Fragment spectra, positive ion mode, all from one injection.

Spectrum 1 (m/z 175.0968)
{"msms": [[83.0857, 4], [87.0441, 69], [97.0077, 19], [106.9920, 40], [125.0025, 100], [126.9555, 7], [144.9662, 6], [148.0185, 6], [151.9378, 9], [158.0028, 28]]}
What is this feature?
Likely formula C8H14O4 ([M+H]+, ion C8H15O4+). Some main peaks are unassigned, so the spectrum may be mixed. Elutes at 535 s.

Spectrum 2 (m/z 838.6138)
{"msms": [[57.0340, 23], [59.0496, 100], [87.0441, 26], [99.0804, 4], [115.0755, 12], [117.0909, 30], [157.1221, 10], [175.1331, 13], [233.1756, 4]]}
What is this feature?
Small ions: 87.0441 C4H7O2+, 59.0496 C3H7O+, 57.0340 C3H5O+. No confident formula. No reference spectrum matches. Elutes at 388 s.

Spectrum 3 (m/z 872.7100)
{"msms": [[57.0704, 26, "C4H9+"], [59.0496, 17, "C3H7O+"], [71.0859, 22, "C5H11+"], [73.0651, 9, "C4H9O+"], [85.1013, 20, "C6H13+"], [87.0441, 15, "C4H7O2+"], [89.0598, 100], [117.0909, 12, "C6H13O2+"], [133.0860, 46], [177.1120, 16]]}
What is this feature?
Likely formula C46H94O13 ([M+NH4]+, ion C46H98NO13+). Elutes at 394 s.
Candidates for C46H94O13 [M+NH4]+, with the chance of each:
- CCCCCCCCCCCCCCCCCCCCCCOCCOCCOCCOCCOCCOCCOCCOCCOCCOCCOCCOCCO (in silico): 0.06
- CCCCCCCCCCCCCCCCOCC(C)OCC(C)OCC(C)OCC(C)OCC(C)OCC(C)OCCOCCOCCOCCOCCOCCO (in silico): 0.06
- none of these: 0.88

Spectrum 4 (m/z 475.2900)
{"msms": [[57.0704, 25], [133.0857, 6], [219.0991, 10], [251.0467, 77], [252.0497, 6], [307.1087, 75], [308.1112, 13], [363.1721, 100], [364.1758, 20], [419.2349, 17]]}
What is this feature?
Small ions: 57.0704 C4H9+. No confident formula. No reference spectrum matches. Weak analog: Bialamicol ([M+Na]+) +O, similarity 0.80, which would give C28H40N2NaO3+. Elutes at 334 s.

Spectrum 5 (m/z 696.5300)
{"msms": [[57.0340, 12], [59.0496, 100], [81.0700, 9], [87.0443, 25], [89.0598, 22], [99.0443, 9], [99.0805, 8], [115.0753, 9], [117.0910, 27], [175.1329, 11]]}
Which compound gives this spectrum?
Small ions: 99.0443 C5H7O2+, 89.0598 C4H9O2+, 87.0443 C4H7O2+, 81.0700 C6H9+, 59.0496 C3H7O+, 57.0340 C3H5O+. No confident formula. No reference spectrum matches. Elutes at 365 s.

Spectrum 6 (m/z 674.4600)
{"msms": [[59.0496, 54, "C3H7O+"], [83.0857, 66, "C6H11+"], [111.0804, 39, "C7H11O+"], [125.0962, 60, "C8H13O+"], [149.0598, 40, "C9H9O2+"], [175.0969, 39, "C8H15O4+"], [189.1122, 46, "C9H17O4+"], [213.1120, 86, "C11H17O4+"], [227.1278, 100, "C12H19O4+"], [383.2065, 50, "C20H31O7+"]]}
What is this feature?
Ion formula probably C39H64NO8+. This spectrum alone may not be enough to confirm it. Elutes at 328 s.
Candidates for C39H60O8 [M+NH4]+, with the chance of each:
- CC(C)(C)c1cc(CCC(=O)OCC(CO)(CO)COC(=O)CCc2cc(C(C)(C)C)c(O)c(C(C)(C)C)c2)cc(C(C)(C)C)c1O: 0.36
- none of these: 0.64

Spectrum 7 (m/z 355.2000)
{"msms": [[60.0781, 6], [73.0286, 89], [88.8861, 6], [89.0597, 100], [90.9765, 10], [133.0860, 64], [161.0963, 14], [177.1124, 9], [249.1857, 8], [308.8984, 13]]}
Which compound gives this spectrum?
Small ions: 89.0597 C4H9O2+, 73.0286 C3H5O2+. Candidate ion formulas, none certain: C17H33NaO4P+ (76% of fragment height). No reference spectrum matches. Elutes at 540 s.

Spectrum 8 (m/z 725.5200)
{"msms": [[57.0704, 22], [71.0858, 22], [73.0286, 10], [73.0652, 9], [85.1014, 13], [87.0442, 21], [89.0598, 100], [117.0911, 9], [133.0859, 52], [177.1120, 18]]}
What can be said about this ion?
Small ions: 89.0598 C4H9O2+, 87.0442 C4H7O2+, 85.1014 C6H13+, 73.0652 C4H9O+, 73.0286 C3H5O2+, 71.0858 C5H11+, 57.0704 C4H9+. Candidate ion formulas, none certain: C41H73O10+ (97% of fragment height). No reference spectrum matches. Elutes at 334 s.

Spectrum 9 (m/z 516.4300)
{"msms": [[57.0703, 40, "C4H9+"], [81.0700, 68, "C6H9+"], [95.0855, 32, "C7H11+"], [123.1169, 59, "C9H15+"], [187.1326, 36, "C10H19O3+"], [243.1586, 68, "C13H23O4+"], [251.0466, 31], [313.2730, 100, "C19H37O3+"], [363.1718, 52], [481.3870, 56, "C29H53O5+"]]}
Annotation?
Ion formula probably C29H58NO6+. Elutes at 338 s.

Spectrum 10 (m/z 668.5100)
{"msms": [[57.0704, 40, "C4H9+"], [71.0858, 38, "C5H11+"], [87.0440, 38, "C4H7O2+"], [89.0598, 100], [93.0701, 39, "C7H9+"], [95.0855, 44, "C7H11+"], [99.0442, 38, "C5H7O2+"], [133.0861, 50], [149.0963, 34, "C10H13O+"], [167.1074, 39, "C10H15O2+"]]}
What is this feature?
Ion formula probably C38H70NO8+. This ion alone may not settle the call. Elutes at 341 s.

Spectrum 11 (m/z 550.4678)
{"msms": [[57.0704, 54, "C4H9+"], [71.0858, 62, "C5H11+"], [85.1013, 44, "C6H13+"], [89.0598, 100], [95.0855, 86, "C7H11+"], [113.0960, 39, "C7H13O+"], [133.0860, 52], [139.1116, 56, "C9H15O+"], [157.1224, 66, "C9H17O2+"], [195.1226, 70, "C8H19O5+"]]}
What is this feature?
Ion formula probably C30H64NO7+. This ion alone may not settle the call. Elutes at 329 s.

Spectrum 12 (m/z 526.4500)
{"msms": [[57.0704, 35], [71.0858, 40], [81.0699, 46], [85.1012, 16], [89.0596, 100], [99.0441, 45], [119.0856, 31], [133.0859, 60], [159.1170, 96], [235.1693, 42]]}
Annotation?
Small ions: 159.1170 C12H15+, 119.0856 C9H11+, 89.0596 C4H9O2+, 85.1012 C6H13+, 81.0699 C6H9+, 71.0858 C5H11+, 57.0704 C4H9+. No confident formula. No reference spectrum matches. Elutes at 353 s.

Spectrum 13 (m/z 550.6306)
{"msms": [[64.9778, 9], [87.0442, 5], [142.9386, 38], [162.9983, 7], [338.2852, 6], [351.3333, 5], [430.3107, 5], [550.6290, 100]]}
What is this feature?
Likely inorganic or metal-containing ion. Elutes at 457 s.

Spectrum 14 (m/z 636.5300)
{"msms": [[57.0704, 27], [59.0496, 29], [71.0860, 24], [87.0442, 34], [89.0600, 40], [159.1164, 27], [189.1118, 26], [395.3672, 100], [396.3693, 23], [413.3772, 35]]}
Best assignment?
Small ions: 159.1164 C12H15+, 89.0600 C4H9O2+, 87.0442 C4H7O2+, 71.0860 C5H11+, 59.0496 C3H7O+, 57.0704 C4H9+. No confident formula. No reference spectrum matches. Elutes at 361 s.

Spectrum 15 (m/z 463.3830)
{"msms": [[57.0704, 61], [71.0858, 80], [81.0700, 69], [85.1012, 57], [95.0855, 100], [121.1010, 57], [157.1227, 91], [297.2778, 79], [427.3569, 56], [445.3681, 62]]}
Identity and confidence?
Small ions: 157.1227 C9H17O2+, 121.1010 C9H13+, 95.0855 C7H11+, 85.1012 C6H13+, 81.0700 C6H9+, 71.0858 C5H11+, 57.0704 C4H9+. No confident formula. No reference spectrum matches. Elutes at 327 s.

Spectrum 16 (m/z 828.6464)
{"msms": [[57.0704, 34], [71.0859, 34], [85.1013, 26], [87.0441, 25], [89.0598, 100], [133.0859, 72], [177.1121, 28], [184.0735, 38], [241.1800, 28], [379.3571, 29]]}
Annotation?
Small ions: 89.0598 C4H9O2+, 87.0441 C4H7O2+, 85.1013 C6H13+, 71.0859 C5H11+, 57.0704 C4H9+. No confident formula. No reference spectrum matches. Elutes at 329 s.

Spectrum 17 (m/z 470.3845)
{"msms": [[81.0700, 47, "C6H9+"], [95.0855, 26, "C7H11+"], [109.1012, 30, "C8H13+"], [119.0855, 87, "C9H11+"], [133.1011, 51, "C10H13+"], [137.0960, 49, "C9H13O+"], [141.0545, 37, "C7H9O3+"], [161.0960, 28, "C11H13O+"], [179.1066, 100, "C11H15O2+"], [197.1172, 47, "C11H17O3+"]]}
What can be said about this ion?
Likely formula C27H48O5 ([M+NH4]+, ion C27H52NO5+). Elutes at 336 s.

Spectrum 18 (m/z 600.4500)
{"msms": [[57.0703, 49, "C4H9+"], [81.0702, 72, "C6H9+"], [89.0598, 57], [95.0491, 49, "C6H7O+"], [99.0441, 95, "C5H7O2+"], [109.0647, 48, "C7H9O+"], [167.1067, 46, "C10H15O2+"], [183.1013, 62, "C10H15O3+"], [291.1588, 100, "C17H23O4+"], [309.1683, 59, "C17H25O5+"]]}
What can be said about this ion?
Likely formula C33H58O8 ([M+NH4]+, ion C33H62NO8+). A better scan would help confirm this. Elutes at 334 s.

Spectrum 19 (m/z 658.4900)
{"msms": [[57.0704, 43, "C4H9+"], [59.0496, 55, "C3H7O+"], [71.0858, 36, "C5H11+"], [81.0702, 29, "C6H9+"], [89.0598, 64], [95.0857, 38, "C7H11+"], [101.0597, 100, "C5H9O2+"], [123.0803, 43, "C8H11O+"], [133.0862, 31], [313.2709, 22]]}
What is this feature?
Ion formula probably C36H68NO9+. Elutes at 334 s.

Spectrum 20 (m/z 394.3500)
{"msms": [[57.0704, 73, "C4H9+"], [71.0858, 75, "C5H11+"], [81.0701, 87, "C6H9+"], [85.1012, 59, "C6H13+"], [89.0597, 100], [133.1009, 51, "C10H13+"], [145.1010, 82, "C11H13+"], [147.1170, 54, "C11H15+"], [159.1170, 76, "C12H15+"], [195.1226, 68, "C8H19O5+"]]}
What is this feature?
Ion formula probably C21H48NO5+. A better scan would help confirm this. Elutes at 347 s.
Candidates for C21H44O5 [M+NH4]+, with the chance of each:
- 2-[2-[2-(2-tridecoxyethoxy)ethoxy]ethoxy]ethanol, CCCCCCCCCCCCCOCCOCCOCCOCCO: 0.18
- none of these: 0.82

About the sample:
Source: Homo sapiens
Acquired on: Q Exactive
Time: day 3
Material: oral cavity swab
Method: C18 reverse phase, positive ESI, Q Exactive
Extract: ethanol-water (9:1)
